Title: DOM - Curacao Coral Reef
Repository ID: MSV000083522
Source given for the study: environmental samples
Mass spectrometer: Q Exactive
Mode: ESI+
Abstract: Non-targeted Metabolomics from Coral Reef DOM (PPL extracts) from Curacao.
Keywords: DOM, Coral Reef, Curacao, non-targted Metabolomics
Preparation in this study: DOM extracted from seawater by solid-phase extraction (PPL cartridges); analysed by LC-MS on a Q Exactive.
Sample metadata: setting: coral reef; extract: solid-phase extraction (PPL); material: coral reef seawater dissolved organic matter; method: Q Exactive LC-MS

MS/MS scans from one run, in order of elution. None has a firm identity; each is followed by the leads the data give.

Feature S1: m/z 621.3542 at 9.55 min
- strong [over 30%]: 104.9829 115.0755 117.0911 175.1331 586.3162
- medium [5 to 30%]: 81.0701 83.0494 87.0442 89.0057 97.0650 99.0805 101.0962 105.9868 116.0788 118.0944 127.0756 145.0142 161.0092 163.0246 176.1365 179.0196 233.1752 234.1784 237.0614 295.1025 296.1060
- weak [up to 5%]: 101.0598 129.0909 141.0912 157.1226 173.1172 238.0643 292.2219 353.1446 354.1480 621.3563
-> Mass differences fit H2O + NH3 to 586.3162. Low-mass fragments fit 127.0756 C7H11O2+, 117.0911 C6H13O2+, 115.0755 C6H11O2+, 101.0962 C6H13O+, 99.0805 C6H11O+, 97.0650 C6H9O+, 87.0442 C4H7O2+, 83.0494 C5H7O+, 81.0701 C6H9+. No formula scored well. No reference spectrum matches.

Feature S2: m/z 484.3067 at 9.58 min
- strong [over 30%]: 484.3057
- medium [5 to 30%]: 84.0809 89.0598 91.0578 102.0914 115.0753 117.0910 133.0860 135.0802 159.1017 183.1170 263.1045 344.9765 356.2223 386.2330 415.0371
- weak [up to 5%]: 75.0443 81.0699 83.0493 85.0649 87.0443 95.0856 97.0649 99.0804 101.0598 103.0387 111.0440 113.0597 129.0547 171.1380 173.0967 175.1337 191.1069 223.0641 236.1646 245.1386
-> Ion formula probably C29H42NO5+. This spectrum alone may not be enough to confirm it.
Peak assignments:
  75.0443 = C3H7O2+
  81.0699 = C6H9+
  83.0493 = C5H7O+
  85.0649 = C5H9O+
  87.0443 = C4H7O2+
  95.0856 = C7H11+
  97.0649 = C6H9O+
  99.0804 = C6H11O+
  101.0598 = C5H9O2+
  103.0387 = C4H7O3+
  111.0440 = C6H7O2+
  113.0597 = C6H9O2+
  115.0753 = C6H11O2+
  117.0910 = C6H13O2+
  129.0547 = C6H9O3+
  135.0802 = C9H11O+
  159.1017 = C8H15O3+
  171.1380 = C10H19O2+
  173.0967 = C12H13O+
  175.1337 = C9H19O3+
  183.1170 = C14H15+
  191.1069 = C12H15O2+
  236.1646 = C14H22NO2+
  245.1386 = C12H21O5+
  356.2223 = C22H30NO3+
  386.2330 = C23H32NO4+ (C6H10O lost)
  484.3057 = C29H42NO5+ precursor

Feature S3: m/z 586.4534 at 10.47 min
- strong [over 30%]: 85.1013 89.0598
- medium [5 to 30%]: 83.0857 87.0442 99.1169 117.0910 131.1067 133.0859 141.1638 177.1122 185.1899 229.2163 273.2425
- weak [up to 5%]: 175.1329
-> Tentatively CCCCCCCCCCCOCCOCCOCCOCCOCCOCCOCCOCCOCCO or a related isomer (C29H60O10, [M+NH4]+). Likely class: Organooxygen compounds.
Peak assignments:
  83.0857 = C6H11+
  85.1013 = C6H13+
  87.0442 = C4H7O2+
  89.0598 = C4H9O2+
  99.1169 = C7H15+
  117.0910 = C6H13O2+
  131.1067 = C7H15O2+
  133.0859 = C6H13O3+
  141.1638 = C10H21+
  177.1122 = C8H17O4+
  185.1899 = C12H25O+
  229.2163 = C14H29O2+
  273.2425 = C16H33O3+

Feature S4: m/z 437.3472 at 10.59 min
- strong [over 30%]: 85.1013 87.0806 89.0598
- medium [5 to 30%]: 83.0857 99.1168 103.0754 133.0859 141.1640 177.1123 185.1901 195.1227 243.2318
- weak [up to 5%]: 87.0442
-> Tentatively CCCCCCCCCCCOCCOCCOCCOCCOCCOCCO or a related isomer (C23H48O7, [M+H]+). Likely class: Organooxygen compounds.
Peak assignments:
  83.0857 = C6H11+
  85.1013 = C6H13+
  87.0442 = C4H7O2+
  87.0806 = C5H11O+
  89.0598 = C4H9O2+
  99.1168 = C7H15+
  103.0754 = C5H11O2+
  133.0859 = C6H13O3+
  141.1640 = C10H21+
  177.1123 = C8H17O4+
  185.1901 = C12H25O+
  195.1227 = C8H19O5+
  243.2318 = C15H31O2+

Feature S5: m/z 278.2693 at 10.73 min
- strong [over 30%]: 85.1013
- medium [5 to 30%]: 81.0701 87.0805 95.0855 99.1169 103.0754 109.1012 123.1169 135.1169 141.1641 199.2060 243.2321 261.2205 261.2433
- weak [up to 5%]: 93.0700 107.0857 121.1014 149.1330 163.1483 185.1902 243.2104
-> Ion C15H36NO3+, likely [M+NH4]+ of C15H32O3; structure open.
Peak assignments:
  81.0701 = C6H9+
  85.1013 = C6H13+
  87.0805 = C5H11O+
  95.0855 = C7H11+
  99.1169 = C7H15+
  103.0754 = C5H11O2+
  109.1012 = C8H13+
  121.1014 = C9H13+
  123.1169 = C9H15+
  135.1169 = C10H15+
  141.1641 = C10H21+
  149.1330 = C11H17+
  199.2060 = C13H27O+ (C2H9NO2 lost)
  243.2321 = C15H31O2+ (H2O + NH3 lost)
  261.2433 = C15H33O3+ (NH3 lost)
Candidates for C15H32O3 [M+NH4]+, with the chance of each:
  19% CCCCCCCCCCOCCOCC(C)O (in silico)
  81% none of these

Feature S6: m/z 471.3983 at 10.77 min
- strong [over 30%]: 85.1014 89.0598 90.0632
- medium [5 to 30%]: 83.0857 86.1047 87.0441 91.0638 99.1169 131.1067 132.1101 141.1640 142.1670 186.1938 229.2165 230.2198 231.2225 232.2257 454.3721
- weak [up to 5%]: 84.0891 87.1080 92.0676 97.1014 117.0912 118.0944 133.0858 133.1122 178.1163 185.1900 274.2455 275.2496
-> Low-mass fragments fit 141.1640 C10H21+, 131.1067 C7H15O2+, 99.1169 C7H15+, 89.0598 C4H9O2+, 87.0441 C4H7O2+, 85.1014 C6H13+, 83.0857 C6H11+. No formula scored well. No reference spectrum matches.

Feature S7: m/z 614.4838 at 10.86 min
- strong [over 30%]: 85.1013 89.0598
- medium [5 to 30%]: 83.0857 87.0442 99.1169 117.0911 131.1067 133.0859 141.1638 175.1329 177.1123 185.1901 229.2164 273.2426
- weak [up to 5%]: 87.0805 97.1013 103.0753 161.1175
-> Ion C31H68NO10+, likely [M+NH4]+ of C31H64O10; structure open. Likely class: Organooxygen compounds.
Peak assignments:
  83.0857 = C6H11+
  85.1013 = C6H13+
  87.0442 = C4H7O2+
  87.0805 = C5H11O+
  89.0598 = C4H9O2+
  99.1169 = C7H15+
  117.0911 = C6H13O2+
  131.1067 = C7H15O2+
  133.0859 = C6H13O3+
  141.1638 = C10H21+
  175.1329 = C9H19O3+
  177.1123 = C8H17O4+
  185.1901 = C12H25O+
  229.2164 = C14H29O2+
  273.2426 = C16H33O3+
Candidates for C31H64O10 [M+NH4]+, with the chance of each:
  18% CCCCCCCCCCOCCOCCOCCOCCOCCOCCOCCOCCOCCOC(C)C
  82% none of these

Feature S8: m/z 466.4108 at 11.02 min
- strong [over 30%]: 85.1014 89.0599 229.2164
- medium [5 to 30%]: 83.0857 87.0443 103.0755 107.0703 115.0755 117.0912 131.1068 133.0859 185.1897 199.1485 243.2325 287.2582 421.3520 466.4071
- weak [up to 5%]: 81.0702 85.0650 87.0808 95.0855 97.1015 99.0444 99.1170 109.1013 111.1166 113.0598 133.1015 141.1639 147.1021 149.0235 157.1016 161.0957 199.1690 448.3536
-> Ion C25H56NO6+, likely [M+NH4]+ of C25H52O6; structure open.
Peak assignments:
  81.0702 = C6H9+
  83.0857 = C6H11+
  85.1014 = C6H13+
  87.0443 = C4H7O2+
  97.1015 = C7H13+
  103.0755 = C5H11O2+
  107.0703 = C4H11O3+
  109.1013 = C8H13+
  115.0755 = C6H11O2+
  117.0912 = C6H13O2+
  131.1068 = C7H15O2+
  147.1021 = C7H15O3+
  157.1016 = C12H13+
  185.1897 = C12H25O+
  199.1485 = C15H19+
  229.2164 = C14H29O2+
  243.2325 = C15H31O2+
  421.3520 = C23H49O6+ (C2H7N lost)
  466.4071 = C25H56NO6+ precursor

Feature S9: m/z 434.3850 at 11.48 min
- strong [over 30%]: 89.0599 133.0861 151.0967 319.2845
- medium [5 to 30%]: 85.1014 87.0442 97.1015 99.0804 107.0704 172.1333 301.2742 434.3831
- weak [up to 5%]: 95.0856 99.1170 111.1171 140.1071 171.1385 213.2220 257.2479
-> Ion C24H52NO5+, likely [M+NH4]+ of C24H48O5; structure open.
Peak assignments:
  85.1014 = C6H13+
  87.0442 = C4H7O2+
  97.1015 = C7H13+
  99.0804 = C6H11O+
  107.0704 = C4H11O3+
  151.0967 = C6H15O4+
  172.1333 = C9H18NO2+
  301.2742 = C18H37O3+
  319.2845 = C18H39O4+
  434.3831 = C24H52NO5+ precursor

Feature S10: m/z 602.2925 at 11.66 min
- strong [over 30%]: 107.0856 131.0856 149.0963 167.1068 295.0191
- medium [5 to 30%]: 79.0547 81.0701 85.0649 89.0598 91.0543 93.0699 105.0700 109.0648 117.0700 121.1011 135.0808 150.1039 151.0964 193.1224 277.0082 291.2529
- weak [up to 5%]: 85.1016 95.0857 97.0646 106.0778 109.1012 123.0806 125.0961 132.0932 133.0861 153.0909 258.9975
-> Low-mass fragments fit 149.0963 C10H13O+, 135.0808 C9H11O+, 131.0856 C10H11+, 121.1011 C9H13+, 117.0700 C9H9+, 109.0648 C7H9O+, 107.0856 C8H11+, 105.0700 C8H9+, 93.0699 C7H9+, 91.0543 C7H7+, 89.0598 C4H9O2+, 85.0649 C5H9O+, 81.0701 C6H9+, 79.0547 C6H7+. Candidate ion formulas, none certain: C25H49NO13P+, score 0.08. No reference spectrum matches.

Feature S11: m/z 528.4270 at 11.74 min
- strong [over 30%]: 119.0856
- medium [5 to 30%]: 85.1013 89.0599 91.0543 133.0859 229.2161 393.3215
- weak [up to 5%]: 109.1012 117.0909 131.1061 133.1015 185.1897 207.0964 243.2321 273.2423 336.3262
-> Ion formula probably C30H58NO6+.
Peak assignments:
  85.1013 = C6H13+
  91.0543 = C7H7+
  109.1012 = C8H13+
  117.0909 = C6H13O2+
  119.0856 = C9H11+
  133.1015 = C10H13+
  229.2161 = C14H29O2+
  243.2321 = C15H31O2+
  393.3215 = C21H45O6+

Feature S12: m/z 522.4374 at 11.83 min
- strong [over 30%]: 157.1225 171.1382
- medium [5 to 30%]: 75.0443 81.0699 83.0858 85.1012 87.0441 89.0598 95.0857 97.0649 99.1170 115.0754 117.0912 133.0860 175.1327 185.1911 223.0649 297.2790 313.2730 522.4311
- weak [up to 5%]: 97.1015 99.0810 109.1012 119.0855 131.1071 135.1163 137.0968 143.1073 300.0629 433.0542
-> Ion C28H60NO7+, likely [M+NH4]+ of C28H56O7; structure open. A better scan would help confirm this.
Peak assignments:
  75.0443 = C3H7O2+
  81.0699 = C6H9+
  83.0858 = C6H11+
  85.1012 = C6H13+
  87.0441 = C4H7O2+
  95.0857 = C7H11+
  97.0649 = C6H9O+
  97.1015 = C7H13+
  99.1170 = C7H15+
  115.0754 = C6H11O2+
  117.0912 = C6H13O2+
  119.0855 = C9H11+
  157.1225 = C9H17O2+
  171.1382 = C10H19O2+
  175.1327 = C9H19O3+
  522.4311 = C28H60NO7+ precursor

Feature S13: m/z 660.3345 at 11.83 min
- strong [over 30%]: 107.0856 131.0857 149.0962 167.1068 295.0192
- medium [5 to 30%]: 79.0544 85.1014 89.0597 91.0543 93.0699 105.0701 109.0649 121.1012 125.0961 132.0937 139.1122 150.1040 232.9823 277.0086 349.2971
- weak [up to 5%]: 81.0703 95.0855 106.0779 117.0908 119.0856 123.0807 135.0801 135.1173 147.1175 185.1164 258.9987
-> Low-mass fragments fit 149.0962 C10H13O+, 139.1122 C9H15O+, 131.0857 C10H11+, 125.0961 C8H13O+, 121.1012 C9H13+, 109.0649 C7H9O+, 107.0856 C8H11+, 105.0701 C8H9+, 93.0699 C7H9+, 91.0543 C7H7+, 89.0597 C4H9O2+, 85.1014 C6H13+, 79.0544 C6H7+. No formula scored well. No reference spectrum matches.

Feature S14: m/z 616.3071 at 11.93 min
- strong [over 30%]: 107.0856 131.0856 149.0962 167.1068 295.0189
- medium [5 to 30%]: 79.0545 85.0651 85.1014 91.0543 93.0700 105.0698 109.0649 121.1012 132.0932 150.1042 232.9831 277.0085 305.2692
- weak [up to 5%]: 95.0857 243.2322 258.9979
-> Low-mass fragments fit 149.0962 C10H13O+, 131.0856 C10H11+, 121.1012 C9H13+, 109.0649 C7H9O+, 107.0856 C8H11+, 105.0698 C8H9+, 93.0700 C7H9+, 91.0543 C7H7+, 85.1014 C6H13+, 85.0651 C5H9O+, 79.0545 C6H7+. No formula scored well. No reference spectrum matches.

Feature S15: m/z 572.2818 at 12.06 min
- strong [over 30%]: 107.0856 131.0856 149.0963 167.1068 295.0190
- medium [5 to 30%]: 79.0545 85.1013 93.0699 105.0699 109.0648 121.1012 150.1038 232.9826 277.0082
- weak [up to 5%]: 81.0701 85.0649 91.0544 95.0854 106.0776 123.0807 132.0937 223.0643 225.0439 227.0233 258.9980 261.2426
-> Low-mass fragments fit 149.0963 C10H13O+, 131.0856 C10H11+, 121.1012 C9H13+, 109.0648 C7H9O+, 107.0856 C8H11+, 105.0699 C8H9+, 93.0699 C7H9+, 85.1013 C6H13+, 79.0545 C6H7+. No formula scored well. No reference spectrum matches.

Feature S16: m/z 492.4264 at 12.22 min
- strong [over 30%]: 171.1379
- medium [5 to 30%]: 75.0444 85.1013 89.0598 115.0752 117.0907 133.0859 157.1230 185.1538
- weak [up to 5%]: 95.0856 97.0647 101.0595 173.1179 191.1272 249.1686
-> Ion formula probably C27H58NO6+. Another ion of the same compound would help confirm this.
Peak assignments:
  75.0444 = C3H7O2+
  85.1013 = C6H13+
  115.0752 = C6H11O2+
  117.0907 = C6H13O2+
  157.1230 = C9H17O2+
  171.1379 = C10H19O2+
  185.1538 = C11H21O2+

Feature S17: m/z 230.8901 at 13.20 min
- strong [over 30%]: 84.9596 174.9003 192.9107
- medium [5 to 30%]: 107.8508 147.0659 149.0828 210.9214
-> Likely inorganic or metal-containing ion.

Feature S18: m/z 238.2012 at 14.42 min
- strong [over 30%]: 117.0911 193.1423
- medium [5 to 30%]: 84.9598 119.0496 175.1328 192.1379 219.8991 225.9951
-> Mass differences fit C2H7N to 193.1423. No formula scored well. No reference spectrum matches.
